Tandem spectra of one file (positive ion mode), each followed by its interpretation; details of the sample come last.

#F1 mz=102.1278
above 50% of base peak: 46.0654 [C2H8N+], 58.0656 [C3H8N+], 74.0969 [C4H12N+], 102.1272 [C6H16N+ precursor]
5-20%: 41.0387 [C3H5+], 44.0502 [C2H6N+], 57.0707 [C4H9+], 72.0804 [C4H10N+]
below 5%: 74.0607
Identity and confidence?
Likely Triethylamine, CCN(CC)CC (C6H15N, [M+H]+). Class: Organonitrogen compounds.
Chance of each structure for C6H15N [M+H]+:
80% Triethylamine, CCN(CC)CC
20% none of these

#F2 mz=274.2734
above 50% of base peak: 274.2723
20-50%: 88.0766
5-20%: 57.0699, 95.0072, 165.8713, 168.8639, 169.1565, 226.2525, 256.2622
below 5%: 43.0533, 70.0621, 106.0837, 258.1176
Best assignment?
Composition C16H36NO2+; not identified further.

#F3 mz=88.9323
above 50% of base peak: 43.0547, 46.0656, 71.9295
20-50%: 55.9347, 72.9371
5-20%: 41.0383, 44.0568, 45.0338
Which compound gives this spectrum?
Likely iron adduct ion: FeHO2+.

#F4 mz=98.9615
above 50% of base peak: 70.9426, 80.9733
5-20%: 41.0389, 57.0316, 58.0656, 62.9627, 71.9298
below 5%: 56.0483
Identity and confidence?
Reads as inorganic or metal-containing ion.

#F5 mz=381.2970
above 50% of base peak: 381.2954 [C21H42NaO4+ precursor]
5-20%: 83.0857 [C6H11+], 335.2534 [C19H36NaO3+], 335.2765
below 5%: 184.0815, 204.9500
Identity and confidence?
Best ion formula, uncertain: C21H42NaO4+.

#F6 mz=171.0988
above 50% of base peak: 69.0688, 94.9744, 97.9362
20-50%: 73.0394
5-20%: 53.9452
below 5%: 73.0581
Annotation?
Low-mass fragments fit 69.0688 C5H9+. No confident formula. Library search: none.

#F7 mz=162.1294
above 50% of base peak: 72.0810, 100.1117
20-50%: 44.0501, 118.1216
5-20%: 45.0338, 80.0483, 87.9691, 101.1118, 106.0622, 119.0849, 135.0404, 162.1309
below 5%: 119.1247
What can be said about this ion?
Low-mass fragments fit 100.1117 C6H14N+, 72.0810 C4H10N+, 44.0501 C2H6N+. No confident formula. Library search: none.

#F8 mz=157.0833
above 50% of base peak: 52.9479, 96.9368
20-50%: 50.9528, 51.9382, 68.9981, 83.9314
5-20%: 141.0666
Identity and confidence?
Reads as inorganic or metal-containing ion.

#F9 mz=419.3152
above 50% of base peak: 71.0858 [C5H11+], 149.0224 [C8H5O3+]
20-50%: 43.0548 [C3H7+], 57.0707 [C4H9+]
5-20%: 85.1008 [C6H13+], 86.1049, 108.0420, 239.0843, 278.8051, 283.0075, 355.0652
below 5%: 167.0339 [C8H7O4+], 261.1547
Which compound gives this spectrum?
[M+H]+ of C26H42O4; a weak lead is Diisononyl phthalate, CC(C)CCCCCCOC(=O)c1ccccc1C(=O)OCCCCCCC(C)C or something close to it. Class: Benzene and substituted derivatives.
Chance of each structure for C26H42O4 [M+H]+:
68% Diisononyl phthalate, CC(C)CCCCCCOC(=O)c1ccccc1C(=O)OCCCCCCC(C)C
8% Bis(3,5,5-trimethylhexyl) phthalate, CC(CCOC(=O)c1ccccc1C(=O)OCCC(C)CC(C)(C)C)CC(C)(C)C
24% none of these

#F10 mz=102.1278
above 50% of base peak: 46.0654 [C2H8N+], 58.0652 [C3H8N+], 74.0965 [C4H12N+], 102.1275 [C6H16N+ precursor]
20-50%: 72.0805 [C4H10N+]
5-20%: 44.0501 [C2H6N+], 57.0696 [C4H9+]
below 5%: 46.0288, 56.0490
What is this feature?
Likely Triethylamine, CCN(CC)CC (C6H15N, [M+H]+). Class: Organonitrogen compounds.
Chance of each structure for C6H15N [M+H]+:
80% Triethylamine, CCN(CC)CC
20% none of these

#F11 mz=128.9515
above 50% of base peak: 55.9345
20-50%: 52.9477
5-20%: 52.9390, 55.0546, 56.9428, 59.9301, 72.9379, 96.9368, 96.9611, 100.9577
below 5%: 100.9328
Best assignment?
Reads as inorganic or metal-containing ion.

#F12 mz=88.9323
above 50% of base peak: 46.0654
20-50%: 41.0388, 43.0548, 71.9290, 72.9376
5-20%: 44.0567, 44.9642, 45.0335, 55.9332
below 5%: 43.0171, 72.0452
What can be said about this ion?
Likely iron adduct ion: FeHO2+.

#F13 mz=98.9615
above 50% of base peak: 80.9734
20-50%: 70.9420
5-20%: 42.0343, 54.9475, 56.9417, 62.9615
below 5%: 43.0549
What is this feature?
Reads as inorganic or metal-containing ion.

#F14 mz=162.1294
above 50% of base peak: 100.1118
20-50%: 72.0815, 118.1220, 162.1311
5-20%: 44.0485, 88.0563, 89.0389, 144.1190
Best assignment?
Neutral losses: H2O to 144.1190. Low-mass fragments fit 100.1118 C6H14N+, 89.0389 C7H5+, 44.0485 C2H6N+. No confident formula. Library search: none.

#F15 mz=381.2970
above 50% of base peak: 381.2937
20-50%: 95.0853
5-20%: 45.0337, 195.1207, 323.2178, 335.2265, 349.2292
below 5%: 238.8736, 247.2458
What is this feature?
Low-mass fragments fit 95.0853 C7H11+, 45.0337 C2H5O+. No confident formula. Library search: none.

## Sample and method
Sample origin: Homo sapiens
MS platform: 6545 Q-TOF LC/MS
Dataset: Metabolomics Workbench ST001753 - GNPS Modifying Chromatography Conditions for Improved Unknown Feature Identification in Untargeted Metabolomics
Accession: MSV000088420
